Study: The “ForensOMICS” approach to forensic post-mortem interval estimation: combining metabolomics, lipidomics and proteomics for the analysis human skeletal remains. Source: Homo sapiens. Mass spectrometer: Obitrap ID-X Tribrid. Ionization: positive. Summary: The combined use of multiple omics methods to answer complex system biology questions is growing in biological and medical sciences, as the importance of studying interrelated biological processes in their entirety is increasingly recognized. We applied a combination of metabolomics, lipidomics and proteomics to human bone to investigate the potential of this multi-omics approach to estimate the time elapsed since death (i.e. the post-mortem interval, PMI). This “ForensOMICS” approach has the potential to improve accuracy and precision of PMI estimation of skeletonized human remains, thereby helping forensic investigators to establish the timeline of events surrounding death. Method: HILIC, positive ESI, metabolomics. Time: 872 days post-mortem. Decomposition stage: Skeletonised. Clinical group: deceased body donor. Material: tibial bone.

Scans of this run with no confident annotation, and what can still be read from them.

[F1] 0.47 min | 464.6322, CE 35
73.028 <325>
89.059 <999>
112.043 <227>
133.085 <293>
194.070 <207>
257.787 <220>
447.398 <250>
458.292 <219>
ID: No confident formula. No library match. The spectrum may be mixed.

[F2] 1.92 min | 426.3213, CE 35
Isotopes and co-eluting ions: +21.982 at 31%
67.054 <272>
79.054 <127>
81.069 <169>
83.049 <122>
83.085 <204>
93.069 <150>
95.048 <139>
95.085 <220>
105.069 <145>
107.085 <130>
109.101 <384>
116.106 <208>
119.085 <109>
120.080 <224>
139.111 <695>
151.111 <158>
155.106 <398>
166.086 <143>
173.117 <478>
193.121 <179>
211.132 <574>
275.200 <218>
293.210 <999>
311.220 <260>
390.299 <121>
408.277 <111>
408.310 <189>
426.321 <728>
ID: Neutral losses: H2O to 408.310, 2 H2O to 390.299. Formula candidates: C24H44NO5+ (score 0.85, explains 96%). Top candidate: [M+H]+ of C24H43NO5. If C24H44NO5+: assigned ions: 408.310 C24H42NO4+, 390.299 C24H40NO3+, 311.220 C18H31O4+, 293.210 C18H29O3+, 211.132 C12H19O3+, 193.121 C12H17O2+, 173.117 C9H17O3+, 166.086 C9H12NO2+, 155.106 C9H15O2+, 151.111 C10H15O+, 139.111 C9H15O+, 120.080 C8H10N+, 119.085 C9H11+, 116.106 C6H14NO+, 109.101 C8H13+, 107.085 C8H11+, 105.069 C8H9+, 95.085 C7H11+, 95.048 C6H7O+, 93.069 C7H9+, 83.085 C6H11+, 83.049 C5H7O+, 81.069 C6H9+, 79.054 C6H7+, 67.054 C5H7+. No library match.

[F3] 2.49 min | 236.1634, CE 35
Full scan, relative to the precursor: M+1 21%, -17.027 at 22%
68.888 <37>
106.065 <58> (C7H8N+)
107.072 <233> (C7H9N+•)
114.099 <35>
120.080 <127> (C8H10N+)
121.019 <47>
124.075 <43> (C7H10NO+)
132.080 <42> (C9H10N+)
180.968 <32>
190.158 <101> (C13H20N+ (CH2O2 lost))
203.811 <32>
218.117 <76>
218.153 <658> (C14H20NO+ (H2O lost))
236.164 <999> (C14H22NO2+ precursor)
ID: Tentative composition C14H22NO2+. This spectrum alone may not be enough to confirm it. Estimated probability 0.83.

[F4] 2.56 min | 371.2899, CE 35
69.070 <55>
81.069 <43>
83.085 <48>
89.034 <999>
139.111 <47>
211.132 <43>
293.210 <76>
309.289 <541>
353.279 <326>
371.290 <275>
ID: Neutral losses: H2O to 353.279. No confident formula. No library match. The spectrum may be mixed.

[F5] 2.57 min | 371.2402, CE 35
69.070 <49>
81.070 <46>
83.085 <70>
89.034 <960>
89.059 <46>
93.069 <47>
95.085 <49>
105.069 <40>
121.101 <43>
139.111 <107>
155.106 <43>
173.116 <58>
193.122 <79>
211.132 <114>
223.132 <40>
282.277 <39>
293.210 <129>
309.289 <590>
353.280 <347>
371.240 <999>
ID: Tentative composition C18H36NaO6+. This ion alone may not settle the call. Some main peaks are unassigned, so the spectrum may be mixed. The spectrum may be mixed.

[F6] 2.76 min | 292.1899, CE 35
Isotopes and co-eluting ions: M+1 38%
58.901 <122>
81.070 <178> (C6H9+)
93.059 <156>
105.069 <742> (C8H9+)
192.100 <141> (C11H14NO2+)
206.117 <298> (C12H16NO2+ (C5H10O lost))
220.132 <285> (C13H18NO2+ (C4H8O lost))
230.189 <166> (C16H24N+ (CH2O3 lost))
234.184 <259> (C15H24NO+ (C2H2O2 lost))
248.199 <155> (C16H26NO+ (CO2 lost))
276.159 <153> (C16H22NO3+ (CH4 lost))
276.195 <999>
ID: The ion is C17H26NO3+. Estimated probability 0.97.

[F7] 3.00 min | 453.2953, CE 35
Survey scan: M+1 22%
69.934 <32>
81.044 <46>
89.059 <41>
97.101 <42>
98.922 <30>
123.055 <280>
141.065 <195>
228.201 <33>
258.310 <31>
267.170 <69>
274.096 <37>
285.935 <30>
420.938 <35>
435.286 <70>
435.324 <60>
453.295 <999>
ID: Formula candidates: C24H41N2O6+ (score 0.81, explains 51%). Top candidate: [M+H]+ of C24H40N2O6. If C24H41N2O6+: assigned ions: 267.170 C14H23N2O3+, 141.065 C6H9N2O2+, 123.055 C6H7N2O+, 97.101 C7H13+, 81.044 C4H5N2+. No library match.

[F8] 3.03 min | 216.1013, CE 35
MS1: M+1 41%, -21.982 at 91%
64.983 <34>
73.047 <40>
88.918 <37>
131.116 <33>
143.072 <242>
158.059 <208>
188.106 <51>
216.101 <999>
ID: Neutral losses: CO to 188.106. No confident formula. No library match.

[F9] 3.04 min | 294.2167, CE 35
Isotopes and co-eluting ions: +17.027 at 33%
110.096 <85> (C7H12N+)
123.091 <999> (C7H11N2+)
158.117 <56> (C8H16NO2+)
276.159 <41>
294.217 <186> (C16H28N3O2+ precursor)
ID: Tentative composition C16H28N3O2+. Estimated probability 0.74.

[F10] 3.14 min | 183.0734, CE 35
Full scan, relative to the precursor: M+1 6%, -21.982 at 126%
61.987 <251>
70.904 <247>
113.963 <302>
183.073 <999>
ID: The ion is C6H12N2NaO3+. This ion alone may not settle the call.

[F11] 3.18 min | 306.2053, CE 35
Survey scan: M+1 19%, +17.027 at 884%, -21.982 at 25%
69.954 <38>
95.987 <39>
102.882 <48>
135.170 <36>
148.075 <48> (C9H10NO+)
149.083 <39> (C9H11NO+•)
171.137 <79> (C10H19O2+)
173.784 <35>
179.130 <50> (C11H17NO+•)
204.137 <46> (C13H18NO+)
206.117 <39> (C12H16NO2+)
219.173 <115> (C15H23O+ (C3H5NO2 lost))
260.201 <64> (C17H26NO+ (CH2O2 lost))
270.185 <50>
288.195 <334> (C18H26NO2+ (H2O lost))
306.205 <999> (C18H28NO3+ precursor)
ID: C18H28NO3+; most likely C18H27NO3 as [M+H]+. No structure assigned. Estimated probability 0.72.

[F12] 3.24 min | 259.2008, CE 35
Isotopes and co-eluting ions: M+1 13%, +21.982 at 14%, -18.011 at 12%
57.070 <33> (C4H9+)
66.050 <35>
91.099 <33>
95.085 <35> (C7H11+)
98.059 <147> (C5H8NO+)
123.993 <32>
126.054 <128> (C6H8NO2+)
151.011 <31>
169.096 <77>
197.092 <47>
203.138 <35> (C9H19N2O3+ (C4H8 lost))
241.190 <37> (C13H25N2O2+ (H2O lost))
259.201 <999> (C13H27N2O3+ precursor)
ID: Tentative composition C13H27N2O3+. Estimated probability 0.61.

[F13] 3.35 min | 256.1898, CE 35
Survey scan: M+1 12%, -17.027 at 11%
69.070 <174> (C5H9+)
74.958 <58>
86.096 <106> (C5H12N+)
89.059 <87>
94.065 <108> (C6H8N+)
118.065 <67> (C8H8N+)
122.096 <64> (C8H12N+)
130.085 <91> (C6H12NO2+)
136.075 <209> (C8H10NO+)
163.045 <65>
178.158 <138> (C12H20N+ (C2H6O3 lost))
211.105 <99>
220.169 <348> (C14H22NO+ (2 H2O lost))
238.179 <308> (C14H24NO2+ (H2O lost))
241.272 <60>
256.190 <999> (C14H26NO3+ precursor)
ID: Tentative composition C14H26NO3+. Estimated probability 0.89.

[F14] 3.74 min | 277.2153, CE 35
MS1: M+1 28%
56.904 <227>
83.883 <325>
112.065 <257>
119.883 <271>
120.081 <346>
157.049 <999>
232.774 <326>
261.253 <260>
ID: No confident formula. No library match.

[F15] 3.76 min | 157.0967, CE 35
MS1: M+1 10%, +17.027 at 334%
50.977 <65>
55.054 <569> (C4H7+)
56.013 <90> (C2H2NO+)
72.080 <407> (C4H10N+ (C3H3NO2 lost))
73.886 <51>
77.977 <58>
98.060 <999> (C5H8NO+ (C2H5NO lost))
115.086 <570> (C5H11N2O+ (C2H2O lost))
117.846 <61>
ID: C7H13N2O2+; most likely C7H12N2O2 as [M+H]+. No structure assigned. Estimated probability 0.80.

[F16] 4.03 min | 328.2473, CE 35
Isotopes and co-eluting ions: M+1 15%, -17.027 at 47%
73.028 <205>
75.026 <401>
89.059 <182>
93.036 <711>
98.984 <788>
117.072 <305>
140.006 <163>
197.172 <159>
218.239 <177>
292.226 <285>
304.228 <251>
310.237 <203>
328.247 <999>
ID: Tentative composition C18H34NO4+. This ion alone may not settle the call. Some main peaks are unassigned, so the spectrum may be mixed.

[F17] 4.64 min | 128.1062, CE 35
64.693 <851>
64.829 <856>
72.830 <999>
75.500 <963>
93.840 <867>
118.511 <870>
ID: Tentative composition C7H14NO+. A better scan would help confirm this. Some main peaks are unassigned, so the spectrum may be mixed.

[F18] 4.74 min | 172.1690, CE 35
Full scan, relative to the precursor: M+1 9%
50.990 <92>
57.070 <105> (C4H9+)
58.050 <80>
67.054 <101> (C5H7+)
72.044 <94> (C3H6NO+)
72.080 <541> (C4H10N+)
77.105 <83>
112.001 <85>
172.169 <999> (C10H22NO+ precursor)
ID: C10H22NO+; most likely C10H21NO as [M+H]+. No structure assigned. Estimated probability 0.78.
Chance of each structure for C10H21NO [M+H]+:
  1,2,2,6,6-Pentamethylpiperidin-4-ol, CN1C(C)(C)CC(O)CC1(C)C 36%
  something else 64%

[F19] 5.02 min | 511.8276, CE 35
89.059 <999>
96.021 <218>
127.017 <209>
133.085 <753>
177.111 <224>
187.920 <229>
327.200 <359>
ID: No confident formula. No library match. The spectrum may be mixed.
